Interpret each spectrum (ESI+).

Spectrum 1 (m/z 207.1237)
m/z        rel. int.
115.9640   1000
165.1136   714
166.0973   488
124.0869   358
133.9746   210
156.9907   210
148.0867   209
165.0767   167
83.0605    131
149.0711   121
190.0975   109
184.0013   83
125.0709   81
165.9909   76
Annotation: The ion is C10H15N4O+. Confidence 0.95. Elutes at 704 s.
Peaks: 83.0605 C4H7N2+ | 124.0869 C6H10N3+ (C4H5NO lost) | 125.0709 C6H9N2O+ (C4H6N2 lost) | 148.0867 C8H10N3+ (C2H5NO lost) | 149.0711 C8H9N2O+ (C2H6N2 lost) | 165.0767 C7H9N4O+ (C3H6 lost) | 165.1136 C8H13N4+ (C2H2O lost) | 166.0973 C8H12N3O+ (C2H3N lost) | 190.0975 C10H12N3O+ (NH3 lost)

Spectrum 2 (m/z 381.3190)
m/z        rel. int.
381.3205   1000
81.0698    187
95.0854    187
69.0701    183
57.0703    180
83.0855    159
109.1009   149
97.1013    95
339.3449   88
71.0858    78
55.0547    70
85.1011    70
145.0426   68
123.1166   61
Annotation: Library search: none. Formula: undetermined. By mass alone: 123.1166 C9H15+, 109.1009 C8H13+, 97.1013 C7H13+, 95.0854 C7H11+, 85.1011 C6H13+, 83.0855 C6H11+, 81.0698 C6H9+, 71.0858 C5H11+, 69.0701 C5H9+, 57.0703 C4H9+, 55.0547 C4H7+. Elutes at 545 s.

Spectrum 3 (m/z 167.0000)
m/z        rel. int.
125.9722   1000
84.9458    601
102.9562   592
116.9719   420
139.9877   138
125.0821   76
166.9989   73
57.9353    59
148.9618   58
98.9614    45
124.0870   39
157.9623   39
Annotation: Likely inorganic or metal-containing ion. Confidence 0.80. Elutes at 684 s.

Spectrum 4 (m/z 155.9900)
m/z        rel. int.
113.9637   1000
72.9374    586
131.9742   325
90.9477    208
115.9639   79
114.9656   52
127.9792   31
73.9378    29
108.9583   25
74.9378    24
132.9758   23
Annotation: Likely inorganic or metal-containing ion. Confidence 0.80. Elutes at 747 s.

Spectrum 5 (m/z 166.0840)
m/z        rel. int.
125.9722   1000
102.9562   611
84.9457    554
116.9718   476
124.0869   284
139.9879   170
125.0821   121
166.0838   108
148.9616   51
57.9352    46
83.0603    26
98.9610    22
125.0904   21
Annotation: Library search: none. Formula: undetermined. By mass alone: 125.0821 C5H9N4+, 124.0869 C6H10N3+. Elutes at 688 s.

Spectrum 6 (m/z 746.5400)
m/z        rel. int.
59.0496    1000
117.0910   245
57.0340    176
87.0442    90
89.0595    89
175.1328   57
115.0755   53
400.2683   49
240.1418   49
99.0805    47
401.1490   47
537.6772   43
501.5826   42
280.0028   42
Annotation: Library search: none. Formula: undetermined. By mass alone: 117.0910 C6H13O2+, 115.0755 C6H11O2+, 89.0595 C4H9O2+, 87.0442 C4H7O2+, 59.0496 C3H7O+, 57.0340 C3H5O+. Elutes at 585 s.

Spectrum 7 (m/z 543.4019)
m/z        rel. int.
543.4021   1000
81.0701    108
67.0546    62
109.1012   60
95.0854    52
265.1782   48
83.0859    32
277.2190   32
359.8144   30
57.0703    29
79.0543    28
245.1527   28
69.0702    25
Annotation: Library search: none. Ranked ion formulas (unconfirmed): C32H56NaO5+ (86% of fragment height). By mass alone: 109.1012 C8H13+, 95.0854 C7H11+, 83.0859 C6H11+, 81.0701 C6H9+, 79.0543 C6H7+, 69.0702 C5H9+, 67.0546 C5H7+, 57.0703 C4H9+. Elutes at 533 s.

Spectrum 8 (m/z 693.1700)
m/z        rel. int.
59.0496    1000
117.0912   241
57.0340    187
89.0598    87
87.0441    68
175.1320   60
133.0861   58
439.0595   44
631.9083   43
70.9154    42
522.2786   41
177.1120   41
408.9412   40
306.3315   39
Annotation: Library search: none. Formula: undetermined. By mass alone: 133.0861 C6H13O3+, 117.0912 C6H13O2+, 89.0598 C4H9O2+, 87.0441 C4H7O2+, 59.0496 C3H7O+, 57.0340 C3H5O+. Elutes at 547 s.

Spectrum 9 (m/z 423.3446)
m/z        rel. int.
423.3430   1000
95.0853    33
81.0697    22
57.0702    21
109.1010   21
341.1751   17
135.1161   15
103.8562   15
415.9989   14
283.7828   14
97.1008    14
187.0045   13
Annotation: Tentative composition C24H48NaO4+. Confidence 0.66. Elutes at 504 s.
Structure candidates for C24H48O4 [M+Na]+, most likely first: 6-hydroxyhexyl 12-hydroxyoctadecanoate, CCCCCCC(O)CCCCCCCCCCC(=O)OCCCCCCO 16% | 2-butoxyethyl 12-hydroxyoctadecanoate, CCCCCCC(O)CCCCCCCCCCC(=O)OCCOCCCC 3% | not listed 81%
Peaks: 57.0702 C4H9+ | 81.0697 C6H9+ | 95.0853 C7H11+ | 97.1008 C7H13+ | 109.1010 C8H13+ | 135.1161 C10H15+ | 423.3430 C24H48NaO4+ (precursor)

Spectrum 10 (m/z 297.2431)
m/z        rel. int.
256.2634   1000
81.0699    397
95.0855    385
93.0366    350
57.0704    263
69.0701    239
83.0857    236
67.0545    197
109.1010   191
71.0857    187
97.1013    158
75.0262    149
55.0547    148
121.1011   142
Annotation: The ion is C18H33O3+. Confidence 1.00. Elutes at 472 s.
Peaks: 55.0547 C4H7+ | 57.0704 C4H9+ | 67.0545 C5H7+ | 69.0701 C5H9+ | 71.0857 C5H11+ | 81.0699 C6H9+ | 83.0857 C6H11+ | 95.0855 C7H11+ | 97.1013 C7H13+ | 109.1010 C8H13+ | 121.1011 C9H13+

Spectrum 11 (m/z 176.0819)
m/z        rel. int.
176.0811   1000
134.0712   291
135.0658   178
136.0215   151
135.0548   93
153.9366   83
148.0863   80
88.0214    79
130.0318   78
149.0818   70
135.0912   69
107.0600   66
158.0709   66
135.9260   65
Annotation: The ion is C9H10N3O+. Elutes at 561 s.

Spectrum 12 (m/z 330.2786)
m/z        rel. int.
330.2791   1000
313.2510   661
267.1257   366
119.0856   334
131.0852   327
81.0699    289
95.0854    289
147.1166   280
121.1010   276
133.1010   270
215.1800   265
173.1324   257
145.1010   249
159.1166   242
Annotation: The ion is C22H36NO+. Confidence 0.99. Elutes at 451 s.
Peaks: 81.0699 C6H9+ | 95.0854 C7H11+ | 119.0856 C9H11+ | 121.1010 C9H13+ | 131.0852 C10H11+ | 133.1010 C10H13+ | 145.1010 C11H13+ | 147.1166 C11H15+ | 159.1166 C12H15+ | 173.1324 C13H17+ | 215.1800 C16H23+ | 330.2791 C22H36NO+ (precursor)

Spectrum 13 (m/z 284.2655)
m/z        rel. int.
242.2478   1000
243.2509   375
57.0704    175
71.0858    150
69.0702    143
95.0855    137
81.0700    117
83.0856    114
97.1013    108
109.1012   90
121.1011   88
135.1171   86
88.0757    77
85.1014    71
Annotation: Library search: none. Formula: undetermined. By mass alone: 83.0856 C6H11+, 81.0700 C6H9+, 71.0858 C5H11+, 69.0702 C5H9+, 57.0704 C4H9+. Elutes at 430 s.

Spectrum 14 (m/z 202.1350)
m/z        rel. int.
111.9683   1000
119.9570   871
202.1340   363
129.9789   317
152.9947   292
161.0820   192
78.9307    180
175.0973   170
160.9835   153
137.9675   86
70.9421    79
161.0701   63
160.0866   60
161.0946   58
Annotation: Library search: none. Formula: undetermined. By mass alone: 160.0866 C9H10N3+. Elutes at 494 s.

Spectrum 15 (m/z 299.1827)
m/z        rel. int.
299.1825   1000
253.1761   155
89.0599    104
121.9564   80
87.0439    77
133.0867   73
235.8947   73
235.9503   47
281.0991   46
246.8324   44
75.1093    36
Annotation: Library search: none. Formula: undetermined. By mass alone: 89.0599 C4H9O2+, 87.0439 C4H7O2+. Commonly read as 89.0599 (polyethylene glycol unit), though other structures fit. Elutes at 701 s.

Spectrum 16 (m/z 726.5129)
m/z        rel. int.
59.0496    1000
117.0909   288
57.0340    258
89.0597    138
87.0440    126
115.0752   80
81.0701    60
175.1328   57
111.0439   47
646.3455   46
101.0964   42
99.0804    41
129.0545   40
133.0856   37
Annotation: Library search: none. Ranked ion formulas (unconfirmed): C40H72NO10+ (84% of fragment height). By mass alone: 117.0909 C6H13O2+, 115.0752 C6H11O2+, 89.0597 C4H9O2+, 87.0440 C4H7O2+, 81.0701 C6H9+, 59.0496 C3H7O+, 57.0340 C3H5O+. Elutes at 573 s.

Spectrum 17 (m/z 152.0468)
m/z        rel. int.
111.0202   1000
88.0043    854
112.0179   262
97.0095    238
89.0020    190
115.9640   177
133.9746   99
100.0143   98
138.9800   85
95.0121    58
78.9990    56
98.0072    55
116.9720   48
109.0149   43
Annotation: Tentative composition C6H11KNO+. This ion alone may not settle the call. Much of the strong signal is not assigned to this ion. Elutes at 583 s.

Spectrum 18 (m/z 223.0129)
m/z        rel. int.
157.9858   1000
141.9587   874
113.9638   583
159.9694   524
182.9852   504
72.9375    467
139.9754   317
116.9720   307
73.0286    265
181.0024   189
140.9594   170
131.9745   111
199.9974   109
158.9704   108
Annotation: Likely inorganic or metal-containing ion. Confidence 0.80. Elutes at 583 s.

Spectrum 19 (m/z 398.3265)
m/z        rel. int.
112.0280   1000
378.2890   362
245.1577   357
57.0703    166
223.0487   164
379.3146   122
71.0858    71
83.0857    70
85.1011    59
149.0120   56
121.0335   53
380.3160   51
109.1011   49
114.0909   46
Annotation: Tentative composition C23H44NO4+. A better scan would help confirm this. Much of the strong signal is not assigned to this ion. Elutes at 500 s.

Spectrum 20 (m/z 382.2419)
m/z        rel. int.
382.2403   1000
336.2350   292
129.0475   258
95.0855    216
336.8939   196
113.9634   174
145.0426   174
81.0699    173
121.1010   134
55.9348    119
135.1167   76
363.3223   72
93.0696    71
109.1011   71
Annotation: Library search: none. Formula: undetermined. By mass alone: 135.1167 C10H15+, 121.1010 C9H13+, 109.1011 C8H13+, 95.0855 C7H11+, 93.0696 C7H9+, 81.0699 C6H9+. Elutes at 451 s.

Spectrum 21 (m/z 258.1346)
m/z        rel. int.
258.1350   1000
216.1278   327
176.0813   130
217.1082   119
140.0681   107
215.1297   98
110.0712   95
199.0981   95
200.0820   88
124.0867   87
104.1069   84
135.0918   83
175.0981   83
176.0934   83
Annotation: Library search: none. Formula: undetermined. Losses from the precursor: HNCO to 215.1297. By mass alone: 135.0918 C8H11N2+, 124.0867 C6H10N3+, 110.0712 C5H8N3+, 104.1069 C5H14NO+. Commonly read as 110.0712 (histidine immonium), 104.1069 (choline), though other structures fit. Elutes at 705 s.

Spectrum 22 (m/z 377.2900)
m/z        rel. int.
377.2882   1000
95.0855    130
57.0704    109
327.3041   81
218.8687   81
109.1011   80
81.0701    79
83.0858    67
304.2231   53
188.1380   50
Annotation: Tentative composition C20H41O6+. Confidence 0.56. Elutes at 518 s.
Structure candidates for C20H40O6 [M+H]+, most likely first: 1-hydroxybutan-2-yl 9,10,16-trihydroxyhexadecanoate, CCC(CO)OC(=O)CCCCCCCC(O)C(O)CCCCCCO 12% | [3-(2,3-dihydroxypropoxy)-2-hydroxypropyl] tetradecanoate, CCCCCCCCCCCCCC(=O)OCC(O)COCC(O)CO 6% | CCCCCCCCCCCCCC(=O)OC(CO)COCC(O)CO 4% | not listed 78%
Peaks: 57.0704 C4H9+ | 81.0701 C6H9+ | 83.0858 C6H11+ | 95.0855 C7H11+ | 109.1011 C8H13+ | 377.2882 C20H41O6+ (precursor)

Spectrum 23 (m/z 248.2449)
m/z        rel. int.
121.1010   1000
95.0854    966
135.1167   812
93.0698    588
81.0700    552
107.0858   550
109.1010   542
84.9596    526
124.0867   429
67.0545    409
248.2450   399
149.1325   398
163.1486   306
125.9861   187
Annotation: Tentative composition C18H31+. The selected precursor is its M+1 isotope peak. Confidence 0.67. Elutes at 436 s.

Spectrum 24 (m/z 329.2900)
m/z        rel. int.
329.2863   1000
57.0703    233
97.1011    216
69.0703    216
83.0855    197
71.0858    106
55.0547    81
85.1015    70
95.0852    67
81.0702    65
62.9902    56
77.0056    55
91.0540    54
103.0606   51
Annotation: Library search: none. Formula: undetermined. By mass alone: 97.1011 C7H13+, 95.0852 C7H11+, 91.0540 C7H7+, 85.1015 C6H13+, 83.0855 C6H11+, 81.0702 C6H9+, 71.0858 C5H11+, 69.0703 C5H9+, 57.0703 C4H9+, 55.0547 C4H7+. Commonly read as 91.0540 (benzyl or tropylium), though other structures fit. Elutes at 498 s.

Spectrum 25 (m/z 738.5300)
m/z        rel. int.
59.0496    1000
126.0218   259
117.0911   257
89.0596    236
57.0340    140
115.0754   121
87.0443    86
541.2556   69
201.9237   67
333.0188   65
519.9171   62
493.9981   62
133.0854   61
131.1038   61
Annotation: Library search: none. Formula: undetermined. By mass alone: 117.0911 C6H13O2+, 115.0754 C6H11O2+, 89.0596 C4H9O2+, 87.0443 C4H7O2+, 59.0496 C3H7O+, 57.0340 C3H5O+. Commonly read as 89.0596 (polyethylene glycol unit), though other structures fit. Elutes at 537 s.

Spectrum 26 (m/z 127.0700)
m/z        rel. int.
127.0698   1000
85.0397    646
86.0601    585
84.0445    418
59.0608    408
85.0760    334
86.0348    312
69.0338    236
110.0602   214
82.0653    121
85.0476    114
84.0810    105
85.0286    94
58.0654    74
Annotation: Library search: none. Formula: undetermined. By mass alone: 58.0654 C3H8N+. Elutes at 571 s.

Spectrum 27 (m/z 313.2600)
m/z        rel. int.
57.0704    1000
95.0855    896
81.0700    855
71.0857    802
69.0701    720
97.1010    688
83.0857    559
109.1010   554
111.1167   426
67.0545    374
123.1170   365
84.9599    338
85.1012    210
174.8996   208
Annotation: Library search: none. Ranked ion formulas (unconfirmed): C16H33N4O2+ (82% of fragment height). By mass alone: 123.1170 C9H15+, 111.1167 C8H15+, 109.1010 C8H13+, 97.1010 C7H13+, 95.0855 C7H11+, 85.1012 C6H13+, 83.0857 C6H11+, 81.0700 C6H9+, 71.0857 C5H11+, 69.0701 C5H9+, 67.0545 C5H7+, 57.0704 C4H9+. Elutes at 450 s.

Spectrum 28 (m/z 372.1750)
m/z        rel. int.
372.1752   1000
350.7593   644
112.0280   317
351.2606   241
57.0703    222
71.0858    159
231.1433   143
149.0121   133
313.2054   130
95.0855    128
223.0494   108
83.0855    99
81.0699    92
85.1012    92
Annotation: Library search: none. Formula: undetermined. By mass alone: 95.0855 C7H11+, 85.1012 C6H13+, 83.0855 C6H11+, 81.0699 C6H9+, 71.0858 C5H11+, 57.0703 C4H9+. Elutes at 468 s.

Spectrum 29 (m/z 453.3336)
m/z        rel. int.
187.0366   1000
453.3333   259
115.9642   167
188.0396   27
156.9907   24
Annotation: Tentative composition C28H46NaO3+. This ion alone may not settle the call. Confidence 0.72. Elutes at 584 s.
Peaks: 187.0366 C9H8NaO3+ | 453.3333 C28H46NaO3+ (precursor)

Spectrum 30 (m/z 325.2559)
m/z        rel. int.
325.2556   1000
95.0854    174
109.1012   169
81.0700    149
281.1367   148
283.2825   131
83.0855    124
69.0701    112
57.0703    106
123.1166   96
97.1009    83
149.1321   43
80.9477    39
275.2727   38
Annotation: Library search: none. Ranked ion formulas (unconfirmed): C20H37OS+ (76% of fragment height). Assuming C20H37OS+: fragment formulas: 275.2727 C20H35+, 149.1321 C11H17+, 123.1166 C9H15+, 109.1012 C8H13+, 97.1009 C7H13+, 95.0854 C7H11+, 83.0855 C6H11+, 81.0700 C6H9+, 69.0701 C5H9+, 57.0703 C4H9+. Elutes at 463 s.

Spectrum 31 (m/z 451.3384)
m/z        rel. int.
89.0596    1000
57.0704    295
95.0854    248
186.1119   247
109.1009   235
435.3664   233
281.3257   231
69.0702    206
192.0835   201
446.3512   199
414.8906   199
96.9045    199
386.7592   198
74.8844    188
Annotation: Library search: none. Formula: undetermined. By mass alone: 109.1009 C8H13+, 95.0854 C7H11+, 89.0596 C4H9O2+, 69.0702 C5H9+, 57.0704 C4H9+. Commonly read as 89.0596 (polyethylene glycol unit), though other structures fit. Elutes at 475 s.

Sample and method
Organism or sample type: Mus musculus
Mass spectrometer: Q Exactive
Strain: C57BL/6N
Treatment: control (no sleep deprivation)
Extract: methanol-water (4:1)
Health: healthy
Material: serum
Method: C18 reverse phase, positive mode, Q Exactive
Title: ONR Primary - plasma
Accession: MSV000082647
